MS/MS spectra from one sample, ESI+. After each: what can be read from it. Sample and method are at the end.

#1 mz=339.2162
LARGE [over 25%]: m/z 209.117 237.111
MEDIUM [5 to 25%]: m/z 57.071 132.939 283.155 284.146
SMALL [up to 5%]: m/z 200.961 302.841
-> Ion C19H31O5+, likely [M+H]+ of C19H30O5; structure open. A better scan would help confirm this. Estimated probability 0.87. RT 4096 s.
Fragment ions: 209.117: C12H17O3+; 237.111: C13H17O4+; 283.155: C15H23O5+

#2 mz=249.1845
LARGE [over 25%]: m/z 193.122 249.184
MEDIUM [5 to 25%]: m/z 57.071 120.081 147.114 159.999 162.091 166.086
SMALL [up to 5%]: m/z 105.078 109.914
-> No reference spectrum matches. Formula candidates: C16H25O2+ 0.57. Assuming C16H25O2+: assigned ions: 193.122 C12H17O2+, 57.071 C4H9+. Neutral losses: C4H8 to 193.122. RT 4164 s.

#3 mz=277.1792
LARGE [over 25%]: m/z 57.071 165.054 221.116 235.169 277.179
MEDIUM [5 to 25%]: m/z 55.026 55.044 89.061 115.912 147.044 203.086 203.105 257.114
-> [M+H]+ of C17H24O3; a weak lead is 3,5-Di-tert-butyl-4-hydroxycinnamic acid, (E)-, CC(C)(C)c1cc(C=CC(=O)O)cc(C(C)(C)C)c1O or something close to it. Estimated probability 0.51. RT 4175 s.
Fragment ions: 57.071: C4H9+; 147.044: C9H7O2+; 165.054: C9H9O3+; 203.105: C13H15O2+; 221.116: C13H17O3+; 235.169: C15H23O2+; 277.179: C17H25O3+ precursor
Ranked candidates for C17H24O3 [M+H]+: 3,5-Di-tert-butyl-4-hydroxycinnamic acid, (E)-, CC(C)(C)c1cc(C=CC(=O)O)cc(C(C)(C)C)c1O 0.32; 1-(3,5-ditert-butyl-4-hydroxyphenyl)propane-1,2-dione, CC(=O)C(=O)c1cc(C(C)(C)C)c(O)c(C(C)(C)C)c1 0.04; none of these 0.64

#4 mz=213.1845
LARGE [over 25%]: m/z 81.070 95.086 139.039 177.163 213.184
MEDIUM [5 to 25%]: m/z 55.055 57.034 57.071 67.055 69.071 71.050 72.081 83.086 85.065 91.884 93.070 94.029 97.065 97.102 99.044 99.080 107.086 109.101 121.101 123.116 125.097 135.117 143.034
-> Ion C13H25O2+, likely [M+H]+ of C13H24O2; structure open. Estimated probability 0.89. RT 4165 s.
Fragment ions: 55.055: C4H7+; 57.071: C4H9+; 67.055: C5H7+; 69.071: C5H9+; 71.050: C4H7O+; 81.070: C6H9+; 83.086: C6H11+; 85.065: C5H9O+; 93.070: C7H9+; 95.086: C7H11+; 97.065: C6H9O+; 97.102: C7H13+; 99.044: C5H7O2+; 99.080: C6H11O+; 107.086: C8H11+; 109.101: C8H13+; 123.116: C9H15+; 125.097: C8H13O+; 135.117: C10H15+; 177.163: C13H21+; 213.184: C13H25O2+ precursor

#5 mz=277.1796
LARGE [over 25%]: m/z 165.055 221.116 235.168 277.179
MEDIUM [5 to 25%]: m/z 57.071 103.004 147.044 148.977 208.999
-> [M+H]+ of C17H24O3; a weak lead is 3,5-Di-tert-butyl-4-hydroxycinnamic acid, (E)-, CC(C)(C)c1cc(C=CC(=O)O)cc(C(C)(C)C)c1O or something close to it. Estimated probability 0.51. RT 4104 s.
Fragment ions: 147.044: C9H7O2+; 165.055: C9H9O3+; 221.116: C13H17O3+; 235.168: C15H23O2+; 277.179: C17H25O3+ precursor
Ranked candidates for C17H24O3 [M+H]+: 3,5-Di-tert-butyl-4-hydroxycinnamic acid, (E)-, CC(C)(C)c1cc(C=CC(=O)O)cc(C(C)(C)C)c1O 0.32; 1-(3,5-ditert-butyl-4-hydroxyphenyl)propane-1,2-dione, CC(=O)C(=O)c1cc(C(C)(C)C)c(O)c(C(C)(C)C)c1 0.04; none of these 0.64

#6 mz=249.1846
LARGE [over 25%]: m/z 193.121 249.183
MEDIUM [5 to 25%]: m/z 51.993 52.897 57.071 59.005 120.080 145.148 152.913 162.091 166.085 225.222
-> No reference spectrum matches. No formula scored well. Neutral losses: C4H8 to 193.121. Low-mass fragments fit 57.071 C4H9+. RT 4078 s.

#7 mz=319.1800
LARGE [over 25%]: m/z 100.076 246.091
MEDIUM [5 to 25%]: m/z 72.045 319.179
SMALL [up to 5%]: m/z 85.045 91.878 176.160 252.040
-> Ion formula probably C21H23N2O+. Estimated probability 0.54. RT 4133 s.
Fragment ions: 72.045: C3H6NO+; 100.076: C5H10NO+; 246.091: C17H12NO+; 319.179: C21H23N2O+ precursor

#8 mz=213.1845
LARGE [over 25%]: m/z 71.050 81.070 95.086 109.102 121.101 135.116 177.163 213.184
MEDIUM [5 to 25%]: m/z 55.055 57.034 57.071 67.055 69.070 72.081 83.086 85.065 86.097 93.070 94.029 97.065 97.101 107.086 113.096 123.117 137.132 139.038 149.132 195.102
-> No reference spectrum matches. No formula scored well. Neutral losses: 2 H2O to 177.163. Low-mass fragments fit 137.132 C10H17+, 123.117 C9H15+, 113.096 C7H13O+, 109.102 C8H13+, 97.101 C7H13+, 97.065 C6H9O+, 95.086 C7H11+, 85.065 C5H9O+, 83.086 C6H11+, 81.070 C6H9+, 71.050 C4H7O+, 69.070 C5H9+, 67.055 C5H7+, 57.071 C4H9+, 57.034 C3H5O+, 55.055 C4H7+. RT 4067 s.

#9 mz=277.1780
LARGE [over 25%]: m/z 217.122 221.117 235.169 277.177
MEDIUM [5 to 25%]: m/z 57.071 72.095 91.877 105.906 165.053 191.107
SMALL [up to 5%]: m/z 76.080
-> [M+H]+ of C17H24O3; a weak lead is 3,5-Di-tert-butyl-4-hydroxycinnamic acid, (E)-, CC(C)(C)c1cc(C=CC(=O)O)cc(C(C)(C)C)c1O or something close to it. Estimated probability 0.51. RT 4045 s.
Fragment ions: 57.071: C4H9+; 165.053: C9H9O3+; 191.107: C12H15O2+; 217.122: C14H17O2+; 221.117: C13H17O3+; 235.169: C15H23O2+; 277.177: C17H25O3+ precursor
Ranked candidates for C17H24O3 [M+H]+: 3,5-Di-tert-butyl-4-hydroxycinnamic acid, (E)-, CC(C)(C)c1cc(C=CC(=O)O)cc(C(C)(C)C)c1O 0.31; 1-(3,5-ditert-butyl-4-hydroxyphenyl)propane-1,2-dione, CC(=O)C(=O)c1cc(C(C)(C)C)c(O)c(C(C)(C)C)c1 0.04; none of these 0.65

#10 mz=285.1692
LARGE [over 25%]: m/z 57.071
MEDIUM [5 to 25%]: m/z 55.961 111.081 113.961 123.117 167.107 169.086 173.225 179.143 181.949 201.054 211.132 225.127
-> Ion C15H25O5+, likely [M+H]+ of C15H24O5; structure open. Estimated probability 0.71. RT 4004 s.
Fragment ions: 57.071: C4H9+; 111.081: C7H11O+; 123.117: C9H15+; 167.107: C10H15O2+; 169.086: C9H13O3+; 179.143: C12H19O+; 211.132: C12H19O3+
Ranked candidates for C15H24O5 [M+H]+: Dihydroartemisinin, CC1CCC2C(C)C(O)OC3OC4(C)CCC1C32OO4 0.15; none of these 0.85

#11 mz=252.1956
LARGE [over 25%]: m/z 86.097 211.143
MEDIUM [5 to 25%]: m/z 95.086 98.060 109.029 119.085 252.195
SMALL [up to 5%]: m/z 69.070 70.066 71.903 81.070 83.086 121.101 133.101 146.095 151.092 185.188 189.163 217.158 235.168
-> Ion formula C15H26NO2+; adduct and structure open. Some main peaks are unassigned, so the spectrum may be mixed. RT 4062 s.

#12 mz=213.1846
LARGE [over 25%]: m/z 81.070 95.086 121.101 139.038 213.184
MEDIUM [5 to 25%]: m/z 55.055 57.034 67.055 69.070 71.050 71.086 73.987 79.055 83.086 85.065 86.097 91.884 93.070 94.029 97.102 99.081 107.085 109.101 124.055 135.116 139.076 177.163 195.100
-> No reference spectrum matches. No formula scored well. Neutral losses: 2 H2O to 177.163. Low-mass fragments fit 109.101 C8H13+, 99.081 C6H11O+, 97.102 C7H13+, 95.086 C7H11+, 85.065 C5H9O+, 83.086 C6H11+, 81.070 C6H9+, 71.086 C5H11+, 71.050 C4H7O+, 69.070 C5H9+, 57.034 C3H5O+, 55.055 C4H7+. RT 3968 s.

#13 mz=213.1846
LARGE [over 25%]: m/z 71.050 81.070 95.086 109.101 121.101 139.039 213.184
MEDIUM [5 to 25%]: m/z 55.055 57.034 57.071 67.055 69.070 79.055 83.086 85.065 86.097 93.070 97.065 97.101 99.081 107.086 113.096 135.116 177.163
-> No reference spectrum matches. No formula scored well. Neutral losses: 2 H2O to 177.163. Low-mass fragments fit 113.096 C7H13O+, 109.101 C8H13+, 99.081 C6H11O+, 97.101 C7H13+, 97.065 C6H9O+, 95.086 C7H11+, 85.065 C5H9O+, 83.086 C6H11+, 81.070 C6H9+, 71.050 C4H7O+, 69.070 C5H9+, 67.055 C5H7+, 57.034 C3H5O+, 55.055 C4H7+. RT 4098 s.

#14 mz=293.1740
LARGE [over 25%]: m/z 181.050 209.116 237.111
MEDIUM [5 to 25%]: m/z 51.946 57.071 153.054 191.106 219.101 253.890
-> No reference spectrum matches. Formula candidates: C17H25O4+ 0.76. If right, neutral C17H24O4, [M+H]+. Assuming C17H25O4+: assigned ions: 237.111 C13H17O4+, 219.101 C13H15O3+, 209.116 C12H17O3+, 191.106 C12H15O2+, 181.050 C9H9O4+, 153.054 C8H9O3+, 57.071 C4H9+. Neutral losses: C4H8 to 237.111. RT 4158 s.

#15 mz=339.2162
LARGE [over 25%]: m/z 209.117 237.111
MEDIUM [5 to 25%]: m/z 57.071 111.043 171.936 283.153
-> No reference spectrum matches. Formula candidates: C19H31O5+ 0.82. Assuming C19H31O5+: assigned ions: 283.153 C15H23O5+, 237.111 C13H17O4+, 209.117 C12H17O3+, 111.043 C6H7O2+, 57.071 C4H9+. RT 4056 s.

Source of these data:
Sample origin: Streptomyces coelicolor
MS platform: Diones UltiMate 3000
Preparation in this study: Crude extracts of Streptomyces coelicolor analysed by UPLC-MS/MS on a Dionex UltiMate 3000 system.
Project: Streptomyces data August 2019
